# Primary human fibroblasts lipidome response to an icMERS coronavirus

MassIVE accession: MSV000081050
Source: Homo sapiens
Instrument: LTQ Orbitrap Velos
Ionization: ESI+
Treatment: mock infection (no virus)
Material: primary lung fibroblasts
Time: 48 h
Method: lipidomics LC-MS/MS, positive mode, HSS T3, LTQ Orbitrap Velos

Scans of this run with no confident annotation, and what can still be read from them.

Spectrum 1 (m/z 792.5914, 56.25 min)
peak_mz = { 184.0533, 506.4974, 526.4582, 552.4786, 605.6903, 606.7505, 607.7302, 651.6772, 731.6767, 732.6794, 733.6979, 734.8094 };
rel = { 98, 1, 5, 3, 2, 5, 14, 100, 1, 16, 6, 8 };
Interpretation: Ion formula probably C46H83NO7P+. A better scan would help confirm this. Much of the strong signal is not assigned to this ion.

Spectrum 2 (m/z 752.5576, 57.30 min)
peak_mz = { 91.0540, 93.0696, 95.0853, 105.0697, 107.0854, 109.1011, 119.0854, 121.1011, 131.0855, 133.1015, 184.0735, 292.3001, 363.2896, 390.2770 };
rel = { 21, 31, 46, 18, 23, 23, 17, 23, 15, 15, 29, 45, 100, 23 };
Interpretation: Small ions: 121.1011 C9H13+, 109.1011 C8H13+, 107.0854 C8H11+, 95.0853 C7H11+, 93.0696 C7H9+. No confident formula. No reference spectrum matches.

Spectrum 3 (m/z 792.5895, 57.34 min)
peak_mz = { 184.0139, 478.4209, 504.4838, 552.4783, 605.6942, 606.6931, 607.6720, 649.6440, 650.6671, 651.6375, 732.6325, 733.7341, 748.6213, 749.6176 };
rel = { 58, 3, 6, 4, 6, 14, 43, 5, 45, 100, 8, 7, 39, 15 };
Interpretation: Ion formula probably C46H83NO7P+.

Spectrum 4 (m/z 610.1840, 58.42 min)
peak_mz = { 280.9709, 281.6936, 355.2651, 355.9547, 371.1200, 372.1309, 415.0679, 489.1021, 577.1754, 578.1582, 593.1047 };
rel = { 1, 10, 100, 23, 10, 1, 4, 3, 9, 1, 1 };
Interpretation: Likely siloxane background ion. A better scan would help confirm this. Estimated probability 0.93.

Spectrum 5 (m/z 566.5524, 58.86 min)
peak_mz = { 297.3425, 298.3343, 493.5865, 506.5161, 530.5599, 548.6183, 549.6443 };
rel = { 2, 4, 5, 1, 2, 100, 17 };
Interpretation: Likely inorganic or metal-containing ion. Estimated probability 0.65.

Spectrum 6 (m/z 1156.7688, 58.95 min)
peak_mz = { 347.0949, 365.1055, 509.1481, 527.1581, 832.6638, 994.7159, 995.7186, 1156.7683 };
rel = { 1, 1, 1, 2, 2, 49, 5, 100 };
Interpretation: Neutral losses: C6H10O5 to 994.7159. [M+Na]+ of C60H111NO18; a weak lead is iGb3Cer d18:1/24:1, CCCCCCCCC=CCCCCCCCCCCCCCC(=O)NC(COC1OC(CO)C(OC2OC(CO)C(O)C(OC3OC(CO)C(O)C(O)C3O)C2O)C(O)C1O)C(O)C=CCCCCCCCCCCCCC or something close to it. Class: Sphingolipids. Estimated probability 0.52.

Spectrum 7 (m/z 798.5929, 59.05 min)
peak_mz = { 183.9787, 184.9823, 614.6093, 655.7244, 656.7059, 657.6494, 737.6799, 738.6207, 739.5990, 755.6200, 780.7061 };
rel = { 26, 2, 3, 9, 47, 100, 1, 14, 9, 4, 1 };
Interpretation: Ion formula probably C45H83NO8P+. The selected precursor is its M+2 isotope peak.

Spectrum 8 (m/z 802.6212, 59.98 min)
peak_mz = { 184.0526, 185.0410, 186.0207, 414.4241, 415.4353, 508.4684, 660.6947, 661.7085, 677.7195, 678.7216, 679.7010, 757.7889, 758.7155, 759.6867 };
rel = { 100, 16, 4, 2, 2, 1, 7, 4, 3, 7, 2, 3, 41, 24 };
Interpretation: Ion formula probably C45H87NO8P+. The selected precursor is its M+2 isotope peak. Estimated probability 0.50.

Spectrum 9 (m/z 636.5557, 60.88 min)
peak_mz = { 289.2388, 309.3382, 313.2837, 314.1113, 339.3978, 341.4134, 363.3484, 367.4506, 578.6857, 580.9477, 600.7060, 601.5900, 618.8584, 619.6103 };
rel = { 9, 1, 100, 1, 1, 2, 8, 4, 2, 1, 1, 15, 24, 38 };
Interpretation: Ion formula probably C39H74NO5+. A better scan would help confirm this. Much of the strong signal is not assigned to this ion.

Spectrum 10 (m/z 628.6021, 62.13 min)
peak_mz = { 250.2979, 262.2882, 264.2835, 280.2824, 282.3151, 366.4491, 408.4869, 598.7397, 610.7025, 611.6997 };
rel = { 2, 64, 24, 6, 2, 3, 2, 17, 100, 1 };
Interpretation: The ion is C42H78NO2+. A better scan would help confirm this. Much of the strong signal is not assigned to this ion.

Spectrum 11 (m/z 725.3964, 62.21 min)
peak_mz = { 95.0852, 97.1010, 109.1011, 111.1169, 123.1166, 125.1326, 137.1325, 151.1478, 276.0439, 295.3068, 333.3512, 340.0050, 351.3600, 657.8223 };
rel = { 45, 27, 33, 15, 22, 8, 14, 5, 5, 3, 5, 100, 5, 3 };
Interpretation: Small ions: 123.1166 C9H15+, 111.1169 C8H15+, 109.1011 C8H13+, 97.1010 C7H13+, 95.0852 C7H11+. No confident formula. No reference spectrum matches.

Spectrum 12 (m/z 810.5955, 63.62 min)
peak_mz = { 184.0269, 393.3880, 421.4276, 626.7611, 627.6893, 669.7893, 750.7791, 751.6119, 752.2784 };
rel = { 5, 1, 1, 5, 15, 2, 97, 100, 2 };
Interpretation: The ion is C46H85NO8P+. A better scan would help confirm this. Much of the strong signal is not assigned to this ion.

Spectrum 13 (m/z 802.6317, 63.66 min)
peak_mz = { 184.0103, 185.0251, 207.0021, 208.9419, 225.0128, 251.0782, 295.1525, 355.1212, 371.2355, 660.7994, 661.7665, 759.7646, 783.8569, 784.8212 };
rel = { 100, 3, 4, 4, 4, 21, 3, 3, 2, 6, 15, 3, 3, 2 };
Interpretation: Ion formula probably C45H89NO8P+.

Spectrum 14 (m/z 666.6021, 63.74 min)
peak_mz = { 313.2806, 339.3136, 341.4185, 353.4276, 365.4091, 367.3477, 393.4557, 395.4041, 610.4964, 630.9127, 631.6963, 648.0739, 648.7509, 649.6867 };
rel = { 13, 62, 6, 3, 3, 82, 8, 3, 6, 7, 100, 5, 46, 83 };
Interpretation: Ion formula probably C41H80NO5+. A better scan would help confirm this. Much of the strong signal is not assigned to this ion.

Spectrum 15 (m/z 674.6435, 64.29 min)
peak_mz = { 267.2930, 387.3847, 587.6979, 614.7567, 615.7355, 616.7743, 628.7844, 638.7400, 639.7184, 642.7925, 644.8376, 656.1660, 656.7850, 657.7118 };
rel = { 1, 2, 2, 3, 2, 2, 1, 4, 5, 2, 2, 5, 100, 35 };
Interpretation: Likely inorganic or metal-containing ion. Estimated probability 0.65.

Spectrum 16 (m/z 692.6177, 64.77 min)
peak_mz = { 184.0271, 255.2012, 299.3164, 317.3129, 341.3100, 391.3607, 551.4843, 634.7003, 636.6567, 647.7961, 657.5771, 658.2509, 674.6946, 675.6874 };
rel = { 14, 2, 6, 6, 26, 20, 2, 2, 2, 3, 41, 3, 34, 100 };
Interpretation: Ion formula probably C43H82NO5+. Much of the strong signal is not assigned to this ion.

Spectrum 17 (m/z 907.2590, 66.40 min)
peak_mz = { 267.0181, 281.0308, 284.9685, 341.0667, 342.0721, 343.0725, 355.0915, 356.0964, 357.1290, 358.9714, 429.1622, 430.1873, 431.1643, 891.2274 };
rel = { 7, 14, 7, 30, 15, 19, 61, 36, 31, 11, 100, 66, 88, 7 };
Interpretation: Likely siloxane background ion. A better scan would help confirm this. Estimated probability 0.93.

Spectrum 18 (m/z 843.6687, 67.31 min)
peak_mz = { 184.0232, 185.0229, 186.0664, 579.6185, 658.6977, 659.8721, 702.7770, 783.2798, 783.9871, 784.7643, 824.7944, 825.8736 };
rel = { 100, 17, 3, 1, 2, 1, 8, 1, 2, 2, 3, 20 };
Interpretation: A weak lead: PC 40:2, C48H92NO8P, [M+H]+. The selected precursor is its M+1 isotope peak. Estimated probability 0.61.

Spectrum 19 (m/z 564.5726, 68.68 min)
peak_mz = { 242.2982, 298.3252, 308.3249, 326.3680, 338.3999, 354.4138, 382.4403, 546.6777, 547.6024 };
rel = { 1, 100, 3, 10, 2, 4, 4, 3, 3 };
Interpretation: The ion is C37H74NO2+. A better scan would help confirm this.

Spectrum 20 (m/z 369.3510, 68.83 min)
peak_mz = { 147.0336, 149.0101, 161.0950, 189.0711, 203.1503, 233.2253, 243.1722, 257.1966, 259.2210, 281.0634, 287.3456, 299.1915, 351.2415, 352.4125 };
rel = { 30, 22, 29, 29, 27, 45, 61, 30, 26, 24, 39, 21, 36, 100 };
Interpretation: The ion is C27H45+. A better scan would help confirm this. Much of the strong signal is not assigned to this ion.

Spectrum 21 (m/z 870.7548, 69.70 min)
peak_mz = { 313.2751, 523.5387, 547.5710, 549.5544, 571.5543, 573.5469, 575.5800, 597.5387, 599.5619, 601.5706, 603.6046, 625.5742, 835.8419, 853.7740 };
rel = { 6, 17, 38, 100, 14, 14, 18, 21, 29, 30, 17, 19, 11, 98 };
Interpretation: Ion formula probably C55H100NO6+. Much of the strong signal is not assigned to this ion.

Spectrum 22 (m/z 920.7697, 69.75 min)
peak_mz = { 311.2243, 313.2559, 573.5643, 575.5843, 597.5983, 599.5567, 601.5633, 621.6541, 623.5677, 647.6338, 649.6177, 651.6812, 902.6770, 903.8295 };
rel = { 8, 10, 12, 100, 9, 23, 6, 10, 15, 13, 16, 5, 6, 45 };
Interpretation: Ion formula probably C59H102NO6+.

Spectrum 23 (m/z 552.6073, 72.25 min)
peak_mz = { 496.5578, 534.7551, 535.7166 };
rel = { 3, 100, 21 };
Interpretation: Ion formula probably C37H78NO+.

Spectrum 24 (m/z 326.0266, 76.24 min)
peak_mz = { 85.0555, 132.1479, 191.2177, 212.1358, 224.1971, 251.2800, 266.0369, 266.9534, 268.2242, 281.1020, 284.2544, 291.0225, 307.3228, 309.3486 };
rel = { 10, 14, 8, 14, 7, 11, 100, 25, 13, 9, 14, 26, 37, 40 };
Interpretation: Neutral losses: C3H9N to 266.9534. No confident formula. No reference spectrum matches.

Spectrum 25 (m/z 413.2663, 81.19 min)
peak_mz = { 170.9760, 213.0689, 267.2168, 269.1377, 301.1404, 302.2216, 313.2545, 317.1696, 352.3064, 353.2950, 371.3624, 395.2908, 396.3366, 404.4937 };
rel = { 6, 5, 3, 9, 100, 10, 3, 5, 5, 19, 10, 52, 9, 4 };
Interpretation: Ion formula probably C24H38NaO4+. Class: Benzene and substituted derivatives. Estimated probability 0.68.
Candidates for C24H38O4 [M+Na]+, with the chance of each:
  0.07 Diisooctyl phthalate, CC(C)CCCCCOC(=O)c1ccccc1C(=O)OCCCCCC(C)C
  0.05 Dioctyl Phthalate, CCCCCCCCOC(=O)c1ccccc1C(=O)OCCCCCCCC
  0.88 none of these

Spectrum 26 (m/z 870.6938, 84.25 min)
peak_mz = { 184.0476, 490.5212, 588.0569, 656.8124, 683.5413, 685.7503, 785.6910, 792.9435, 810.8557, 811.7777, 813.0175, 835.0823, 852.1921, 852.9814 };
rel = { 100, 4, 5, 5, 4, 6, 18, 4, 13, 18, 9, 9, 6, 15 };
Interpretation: Ion formula probably C50H97NO8P+. Much of the strong signal is not assigned to this ion.

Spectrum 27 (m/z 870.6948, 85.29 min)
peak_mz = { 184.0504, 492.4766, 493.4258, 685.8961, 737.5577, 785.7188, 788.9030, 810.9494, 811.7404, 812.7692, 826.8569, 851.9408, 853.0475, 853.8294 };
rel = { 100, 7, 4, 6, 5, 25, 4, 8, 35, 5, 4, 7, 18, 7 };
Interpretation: A weak lead: PC 42:2, C50H97NO8P, [M]+. Estimated probability 0.58.

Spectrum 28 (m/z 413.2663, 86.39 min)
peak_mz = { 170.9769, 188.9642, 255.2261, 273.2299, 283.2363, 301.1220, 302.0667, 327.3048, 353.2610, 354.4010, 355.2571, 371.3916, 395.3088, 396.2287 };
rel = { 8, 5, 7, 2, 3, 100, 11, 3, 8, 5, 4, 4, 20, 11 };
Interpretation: Ion formula probably C24H38NaO4+. This ion alone may not settle the call. Much of the strong signal is not assigned to this ion.

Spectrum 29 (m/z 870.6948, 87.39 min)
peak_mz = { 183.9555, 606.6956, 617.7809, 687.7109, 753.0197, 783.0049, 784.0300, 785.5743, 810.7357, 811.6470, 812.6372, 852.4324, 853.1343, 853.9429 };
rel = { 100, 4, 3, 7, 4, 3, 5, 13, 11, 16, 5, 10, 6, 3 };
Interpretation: Ion formula probably C50H97NO8P+. Class: Glycerophospholipids. Estimated probability 0.58.
